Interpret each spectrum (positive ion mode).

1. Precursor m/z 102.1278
41.0386=9% = C3H5+ (C3H11N lost)|44.0499=8% = C2H6N+ (C4H10 lost)|46.0290=5%|46.0654=40% = C2H8N+ (C4H8 lost)|57.0698=7% = C4H9+ (C2H7N lost)|58.0651=100% = C3H8N+ (C3H8 lost)|72.0813=20% = C4H10N+ (C2H6 lost)|73.9290=3%|74.0965=49% = C4H12N+ (C2H4 lost)|102.1280=39% = C6H16N+ precursor
-> Likely Triethylamine, CCN(CC)CC (C6H15N, [M+H]+).
Chance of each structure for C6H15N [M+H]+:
Triethylamine, CCN(CC)CC (80%)
none of these (20%)

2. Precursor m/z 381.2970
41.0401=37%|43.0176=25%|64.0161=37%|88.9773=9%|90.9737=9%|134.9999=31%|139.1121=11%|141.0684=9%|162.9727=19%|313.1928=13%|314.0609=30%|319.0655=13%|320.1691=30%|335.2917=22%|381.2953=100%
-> Precursor loses CH2O2 to 335.2917. Fragments with one fitting formula: 139.1121 C9H15O+, 43.0176 C2H3O+.

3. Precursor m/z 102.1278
41.0382=5% = C3H5+ (C3H11N lost)|44.0496=10% = C2H6N+ (C4H10 lost)|46.0295=5%|46.0652=33% = C2H8N+ (C4H8 lost)|57.0702=5% = C4H9+ (C2H7N lost)|58.0649=100% = C3H8N+ (C3H8 lost)|67.9337=2%|72.0804=20% = C4H10N+ (C2H6 lost)|73.0903=3%|74.0962=35% = C4H12N+ (C2H4 lost)|87.0672=2%|102.1270=57% = C6H16N+ precursor
-> Likely Triethylamine, CCN(CC)CC (C6H15N, [M+H]+).
Chance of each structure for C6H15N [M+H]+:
Triethylamine, CCN(CC)CC (80%)
none of these (20%)

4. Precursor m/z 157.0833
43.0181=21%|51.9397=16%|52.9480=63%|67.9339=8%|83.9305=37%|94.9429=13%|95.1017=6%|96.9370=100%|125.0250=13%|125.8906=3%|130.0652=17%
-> Reads as inorganic or metal-containing ion.

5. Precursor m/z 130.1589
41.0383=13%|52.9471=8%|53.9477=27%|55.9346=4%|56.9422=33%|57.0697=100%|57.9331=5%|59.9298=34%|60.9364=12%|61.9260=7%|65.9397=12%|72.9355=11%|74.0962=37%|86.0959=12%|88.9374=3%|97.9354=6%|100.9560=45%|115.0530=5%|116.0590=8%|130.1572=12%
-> The ion is C8H20N+.

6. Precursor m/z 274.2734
42.0423=2%|70.0652=9% = C4H8N+|72.0827=1%|88.0748=9% = C4H10NO+|96.9357=3%|102.0908=9% = C5H12NO+|106.0862=10% = C4H12NO2+|112.9690=2%|150.8922=1%|164.8761=4%|165.8754=10%|166.8680=2%|168.8653=9%|181.8680=1%|199.8552=1%|211.9144=1%|256.2625=21% = C16H34NO+ (H2O lost)|274.2725=100% = C16H36NO2+ precursor
-> Tentatively Lauryldiethanolamine, CCCCCCCCCCCCN(CCO)CCO or a related isomer (C16H35NO2, [M+H]+).
Chance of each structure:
Lauryldiethanolamine, CCCCCCCCCCCCN(CCO)CCO as [M+H]+ (39%)
Palmitic acid, CCCCCCCCCCCCCCCC(=O)O as [M+NH4]+ (4%)
none of these (57%)

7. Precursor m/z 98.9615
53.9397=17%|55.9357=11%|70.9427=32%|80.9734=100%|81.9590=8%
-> Reads as inorganic or metal-containing ion.

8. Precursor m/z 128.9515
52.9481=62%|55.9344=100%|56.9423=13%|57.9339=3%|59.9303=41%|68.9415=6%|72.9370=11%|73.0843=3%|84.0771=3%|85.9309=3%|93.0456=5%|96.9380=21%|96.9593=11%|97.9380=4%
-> Reads as inorganic or metal-containing ion.

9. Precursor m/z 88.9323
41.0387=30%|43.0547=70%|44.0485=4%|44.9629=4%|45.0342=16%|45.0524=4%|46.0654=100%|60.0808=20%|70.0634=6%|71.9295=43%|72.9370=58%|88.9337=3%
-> Probably not a sample metabolite as such: iron adduct ion, FeHO2+.

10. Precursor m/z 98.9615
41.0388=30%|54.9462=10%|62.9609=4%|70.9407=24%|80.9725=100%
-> Reads as inorganic or metal-containing ion.

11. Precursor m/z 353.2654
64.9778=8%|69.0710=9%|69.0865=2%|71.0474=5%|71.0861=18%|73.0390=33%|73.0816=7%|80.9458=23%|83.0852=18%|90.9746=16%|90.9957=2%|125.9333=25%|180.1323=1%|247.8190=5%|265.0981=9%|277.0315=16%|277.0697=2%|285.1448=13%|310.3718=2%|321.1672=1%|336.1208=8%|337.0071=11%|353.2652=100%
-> Fragments with one fitting formula: 83.0852 C6H11+, 73.0390 C2H5N2O+, 71.0861 C5H11+.

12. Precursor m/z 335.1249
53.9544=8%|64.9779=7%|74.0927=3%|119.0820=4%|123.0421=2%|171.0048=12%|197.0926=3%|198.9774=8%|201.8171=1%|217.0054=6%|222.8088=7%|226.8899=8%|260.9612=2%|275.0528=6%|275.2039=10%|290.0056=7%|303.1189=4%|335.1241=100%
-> Likely formula C19H20O4 ([M+Na]+, ion C19H20NaO4+).

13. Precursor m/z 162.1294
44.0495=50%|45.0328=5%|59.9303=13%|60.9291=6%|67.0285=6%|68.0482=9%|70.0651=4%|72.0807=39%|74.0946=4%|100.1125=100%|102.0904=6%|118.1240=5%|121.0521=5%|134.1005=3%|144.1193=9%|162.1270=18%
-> Fragments with one fitting formula: 72.0807 C4H10N+, 44.0495 C2H6N+.

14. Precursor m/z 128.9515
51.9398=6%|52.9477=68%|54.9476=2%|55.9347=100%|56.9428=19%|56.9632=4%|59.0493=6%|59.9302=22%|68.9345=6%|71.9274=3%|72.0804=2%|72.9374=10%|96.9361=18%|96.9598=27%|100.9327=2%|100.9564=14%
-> Reads as inorganic or metal-containing ion.

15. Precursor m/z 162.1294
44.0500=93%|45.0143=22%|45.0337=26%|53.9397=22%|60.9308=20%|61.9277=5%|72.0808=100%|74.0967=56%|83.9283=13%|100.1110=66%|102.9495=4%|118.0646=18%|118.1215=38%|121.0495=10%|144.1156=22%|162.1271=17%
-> Fragments with one fitting formula: 100.1110 C6H14N+, 74.0967 C4H12N+, 72.0808 C4H10N+, 44.0500 C2H6N+.

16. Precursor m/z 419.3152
43.0542=19% = C3H7+|57.0701=76% = C4H9+|58.0720=4%|64.9755=8%|71.0851=100% = C5H11+|74.0963=5%|85.1015=42% = C6H13+|149.0215=80%|283.0405=3%|294.1732=4%|312.8133=5%|337.8455=7%|343.7758=2%|368.8015=3%|375.7339=4%
-> Best ion formula, uncertain: C26H43O4+. This spectrum alone may not be enough to confirm it.

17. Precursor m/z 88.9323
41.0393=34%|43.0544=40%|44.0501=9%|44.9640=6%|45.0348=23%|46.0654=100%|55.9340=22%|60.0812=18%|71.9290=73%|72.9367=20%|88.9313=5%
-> Probably not a sample metabolite as such: iron adduct ion, FeHO2+.

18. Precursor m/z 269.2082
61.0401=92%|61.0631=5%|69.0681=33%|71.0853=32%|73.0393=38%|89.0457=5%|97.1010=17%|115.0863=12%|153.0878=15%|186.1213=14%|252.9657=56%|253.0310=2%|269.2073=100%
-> Fragments with one fitting formula: 71.0853 C5H11+.

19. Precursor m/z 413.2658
71.0856=3% = C5H11+|129.0518=7% = C4H10NaO3+|168.8382=2%|171.0054=1%|171.1111=5%|189.0143=26% = C8H6NaO4+|189.0530=1% = C11H9O3+|193.0856=4% = C11H13O3+|193.1093=1%|201.0673=14%|201.1210=1%|226.1003=4%|239.2291=7%|266.2309=1%|277.7943=3%|278.8196=4%|279.8210=12%|301.1383=12%|307.8101=5%|337.8177=3%|343.8851=1%|353.8224=2%|354.9420=1%|367.8040=6%|367.8462=1%|381.2398=7% = C23H34NaO3+ (CH4O lost)|405.9968=1%|413.2659=100% = C24H38NaO4+ precursor
-> Tentatively Diisooctyl phthalate, CC(C)CCCCCOC(=O)c1ccccc1C(=O)OCCCCCC(C)C or a related isomer (C24H38O4, [M+Na]+).
Chance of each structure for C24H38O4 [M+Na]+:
Dioctyl Phthalate, CCCCCCCCOC(=O)c1ccccc1C(=O)OCCCCCCCC (22%)
Diisooctyl phthalate, CC(C)CCCCCOC(=O)c1ccccc1C(=O)OCCCCCC(C)C (11%)
CCCCCCC(C)OC(=O)c1ccccc1C(=O)OC(C)CCCCCC (7%)
2-hexadecoxycarbonylbenzoic acid, CCCCCCCCCCCCCCCCOC(=O)c1ccccc1C(=O)O (5%)
none of these (55%)

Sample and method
Organism or sample type: Homo sapiens
Instrument: 6545 Q-TOF LC/MS
Title: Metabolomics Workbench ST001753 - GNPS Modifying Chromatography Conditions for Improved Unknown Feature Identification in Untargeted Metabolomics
